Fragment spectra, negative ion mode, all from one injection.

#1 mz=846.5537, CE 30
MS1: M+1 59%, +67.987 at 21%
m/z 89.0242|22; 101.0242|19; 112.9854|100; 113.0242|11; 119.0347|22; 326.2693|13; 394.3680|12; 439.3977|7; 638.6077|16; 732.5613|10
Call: No confident match or formula. Elutes at 6.8 min.

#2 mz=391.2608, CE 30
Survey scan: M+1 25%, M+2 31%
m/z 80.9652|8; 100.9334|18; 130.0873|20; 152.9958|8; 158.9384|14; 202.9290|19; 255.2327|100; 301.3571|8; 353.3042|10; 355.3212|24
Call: Candidate ion formulas, none certain: C21H40ClO4-, score 0.32. Elutes at 6.9 min.

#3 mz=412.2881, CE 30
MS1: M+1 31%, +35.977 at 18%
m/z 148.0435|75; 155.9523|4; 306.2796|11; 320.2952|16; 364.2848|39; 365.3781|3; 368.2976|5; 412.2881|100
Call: Peaks explained: 364.2848 C22H38NO3-, 320.2952 C21H38NO-, 148.0435 C5H10NO2S-. A weak lead: FA 18:1 amide of methionine, C23H43NO3S, [M-H]-. Elutes at 6.9 min.

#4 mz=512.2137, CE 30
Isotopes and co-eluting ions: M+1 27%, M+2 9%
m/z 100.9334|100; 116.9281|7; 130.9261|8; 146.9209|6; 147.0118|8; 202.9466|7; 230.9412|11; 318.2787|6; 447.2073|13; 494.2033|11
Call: Precursor loses H2O to 494.2033. Elutes at 6.9 min.

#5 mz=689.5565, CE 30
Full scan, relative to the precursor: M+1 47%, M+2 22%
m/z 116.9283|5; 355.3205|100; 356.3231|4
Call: Candidate ion formulas, none certain: C39H77O9-, score 0.77; C40H73N4O5-, score 0.15. Elutes at 6.9 min.

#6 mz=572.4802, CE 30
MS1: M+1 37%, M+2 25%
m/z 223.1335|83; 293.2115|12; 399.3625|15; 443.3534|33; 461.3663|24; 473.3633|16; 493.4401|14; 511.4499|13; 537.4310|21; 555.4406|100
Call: Candidate ion formulas, none certain: C33H67NO4P-, score 0.20. Elutes at 6.9 min.

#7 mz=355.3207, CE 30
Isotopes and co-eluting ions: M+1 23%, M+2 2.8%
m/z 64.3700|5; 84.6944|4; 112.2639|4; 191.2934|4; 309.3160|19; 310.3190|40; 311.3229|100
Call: Ion formula C22H43O3-; adduct and structure open. This scan alone may not settle the call. Much of the strong signal is not assigned to this ion. Elutes at 7.0 min.

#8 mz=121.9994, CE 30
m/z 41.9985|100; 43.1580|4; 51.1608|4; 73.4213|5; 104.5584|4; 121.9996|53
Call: Tentative composition C4N3O2-. This scan alone may not settle the call. Elutes at 7.0 min.

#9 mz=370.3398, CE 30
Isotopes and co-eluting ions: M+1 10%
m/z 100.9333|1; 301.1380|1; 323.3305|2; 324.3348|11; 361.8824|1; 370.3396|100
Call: Ion formula C23H45O3-; adduct and structure open. What was isolated is the M+1 isotope of that ion. Elutes at 7.0 min.

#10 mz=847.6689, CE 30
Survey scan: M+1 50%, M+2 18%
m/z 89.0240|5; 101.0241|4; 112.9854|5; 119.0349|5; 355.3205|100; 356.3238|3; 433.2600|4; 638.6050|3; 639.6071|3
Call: Likely the lipid HexCer 40:0;O3 (C46H91NO9, [M+HCOO]-). What was isolated is the M+1 isotope of that ion. Elutes at 7.0 min.

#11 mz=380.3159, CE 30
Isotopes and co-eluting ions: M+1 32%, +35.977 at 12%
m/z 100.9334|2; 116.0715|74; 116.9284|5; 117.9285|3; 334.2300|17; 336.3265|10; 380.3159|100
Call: Fragment formulas: 336.3265 C22H42NO-, 116.0715 C5H10NO2-. A weak lead: FA 18:1 amide of norvaline, C23H43NO3, [M-H]-. Elutes at 7.0 min.

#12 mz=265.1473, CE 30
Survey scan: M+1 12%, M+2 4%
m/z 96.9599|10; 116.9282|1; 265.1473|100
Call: Dodecyl sulfate, CCCCCCCCCCCCOS(=O)(=O)O or a close isomer (C12H26O4S, [M-H]-). Likely class: Organic sulfuric acids and derivatives. Elutes at 7.1 min.
Chance of each structure for C12H26O4S [M-H]-: Dodecyl sulfate, CCCCCCCCCCCCOS(=O)(=O)O, p=91%; other, p=9%

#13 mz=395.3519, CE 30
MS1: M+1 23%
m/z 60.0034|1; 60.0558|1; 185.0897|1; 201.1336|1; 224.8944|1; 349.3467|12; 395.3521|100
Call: Tentative composition C25H47O3-. Elutes at 7.1 min.

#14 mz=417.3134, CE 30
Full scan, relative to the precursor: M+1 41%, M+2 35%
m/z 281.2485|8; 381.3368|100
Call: Main product ions: 381.3368 C24H45O3-, 281.2485 C18H33O2-. Tentative composition C24H46ClO3-. Elutes at 7.2 min.

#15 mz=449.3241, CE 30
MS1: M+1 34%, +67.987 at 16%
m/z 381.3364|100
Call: A weak lead: FA 24:1;O, C24H46O3, [M-H+HCOONa]-. Another ion of the same compound would help confirm this. Elutes at 7.2 min.

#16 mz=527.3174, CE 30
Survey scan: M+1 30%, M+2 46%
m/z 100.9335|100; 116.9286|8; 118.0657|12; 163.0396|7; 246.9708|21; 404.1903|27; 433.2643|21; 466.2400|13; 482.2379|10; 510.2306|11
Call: Not annotated. Elutes at 7.2 min.

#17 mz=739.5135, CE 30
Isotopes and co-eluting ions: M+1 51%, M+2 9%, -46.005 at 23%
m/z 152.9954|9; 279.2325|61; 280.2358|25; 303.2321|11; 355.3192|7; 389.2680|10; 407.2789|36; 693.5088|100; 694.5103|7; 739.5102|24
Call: Tentative composition C45H71O8-. Another ion of the same compound would help confirm this. Elutes at 7.2 min.

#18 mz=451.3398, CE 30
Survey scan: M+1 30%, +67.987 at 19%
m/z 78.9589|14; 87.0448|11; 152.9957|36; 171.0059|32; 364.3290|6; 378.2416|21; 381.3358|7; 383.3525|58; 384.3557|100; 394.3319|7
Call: Tentative composition C25H48NaO5-. Another ion of the same compound would help confirm this. Elutes at 7.3 min.

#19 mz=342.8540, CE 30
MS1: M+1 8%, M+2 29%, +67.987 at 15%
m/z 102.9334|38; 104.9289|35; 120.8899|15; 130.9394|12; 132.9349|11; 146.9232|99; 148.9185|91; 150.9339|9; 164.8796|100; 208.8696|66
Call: Reads as inorganic or metal-containing ion. Elutes at 7.4 min.

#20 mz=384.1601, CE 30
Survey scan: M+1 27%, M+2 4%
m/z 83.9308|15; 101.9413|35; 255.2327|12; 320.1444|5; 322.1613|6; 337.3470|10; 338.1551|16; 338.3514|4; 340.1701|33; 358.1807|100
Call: Precursor loses CO2 to 340.1701, CH2O2 to 338.1551. Elutes at 7.4 min.

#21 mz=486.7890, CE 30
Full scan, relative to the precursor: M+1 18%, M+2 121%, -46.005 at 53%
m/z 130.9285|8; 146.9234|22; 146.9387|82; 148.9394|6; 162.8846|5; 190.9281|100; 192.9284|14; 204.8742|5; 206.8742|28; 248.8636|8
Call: Reads as inorganic or metal-containing ion. Elutes at 7.4 min.

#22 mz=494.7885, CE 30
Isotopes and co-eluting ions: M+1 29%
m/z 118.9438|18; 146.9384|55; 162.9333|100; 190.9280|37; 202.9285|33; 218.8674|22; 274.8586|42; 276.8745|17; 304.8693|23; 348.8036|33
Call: Reads as inorganic or metal-containing ion. Elutes at 7.5 min.

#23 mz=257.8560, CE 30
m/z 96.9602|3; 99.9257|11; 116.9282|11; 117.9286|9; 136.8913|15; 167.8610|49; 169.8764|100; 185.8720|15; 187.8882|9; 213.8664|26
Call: Reads as inorganic or metal-containing ion. Elutes at 7.5 min.

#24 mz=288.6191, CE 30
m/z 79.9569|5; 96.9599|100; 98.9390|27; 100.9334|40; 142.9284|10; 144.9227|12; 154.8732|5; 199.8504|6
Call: Reads as multiply charged ion. Another ion of the same compound would help confirm this. Elutes at 7.5 min.

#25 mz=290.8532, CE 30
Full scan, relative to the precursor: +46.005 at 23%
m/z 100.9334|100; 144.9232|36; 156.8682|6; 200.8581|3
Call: Reads as inorganic or metal-containing ion. Elutes at 7.5 min.

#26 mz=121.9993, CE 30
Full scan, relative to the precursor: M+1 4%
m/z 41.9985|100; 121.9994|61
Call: Tentative composition C4N3O2-. Elutes at 7.5 min.

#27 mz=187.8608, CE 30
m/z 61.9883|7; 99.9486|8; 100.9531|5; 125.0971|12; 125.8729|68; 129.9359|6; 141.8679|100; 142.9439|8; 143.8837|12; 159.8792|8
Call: Reads as inorganic or metal-containing ion. The spectrum may be mixed. Elutes at 7.6 min.

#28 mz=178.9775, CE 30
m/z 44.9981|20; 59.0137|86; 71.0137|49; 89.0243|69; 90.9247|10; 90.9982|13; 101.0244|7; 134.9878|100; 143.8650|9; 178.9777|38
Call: Precursor loses CO2 to 134.9878. The spectrum may be mixed. Elutes at 7.7 min.

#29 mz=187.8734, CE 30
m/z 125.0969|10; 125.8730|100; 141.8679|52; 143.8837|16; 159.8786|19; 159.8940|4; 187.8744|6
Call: Reads as inorganic or metal-containing ion. Elutes at 7.8 min.

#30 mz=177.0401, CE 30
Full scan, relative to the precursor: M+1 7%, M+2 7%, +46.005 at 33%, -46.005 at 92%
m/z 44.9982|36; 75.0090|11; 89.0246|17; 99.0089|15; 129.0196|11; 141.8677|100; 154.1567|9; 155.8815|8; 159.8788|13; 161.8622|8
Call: Ion formula C6H9O6-; adduct and structure open. Another ion of the same compound would help confirm this. Much of the strong signal is not assigned to this ion. Elutes at 7.9 min.

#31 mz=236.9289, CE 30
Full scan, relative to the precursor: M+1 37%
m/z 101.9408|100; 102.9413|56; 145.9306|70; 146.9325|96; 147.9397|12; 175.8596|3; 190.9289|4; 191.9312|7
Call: Reads as inorganic or metal-containing ion. Elutes at 8.0 min.

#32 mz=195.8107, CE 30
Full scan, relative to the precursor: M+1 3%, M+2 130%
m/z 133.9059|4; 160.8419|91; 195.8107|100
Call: Reads as inorganic or metal-containing ion. Elutes at 8.0 min.

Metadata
Source: Mus musculus
Acquired on: Thermo Orbitrap Exploris 120
Sample metadata: extract: 80% methanol-water; material: ileal contents; strain: C57BL/6J; treatment: sodium fluoride (gavage); dose: 24 mg/kg; time: 8 weeks
Dataset: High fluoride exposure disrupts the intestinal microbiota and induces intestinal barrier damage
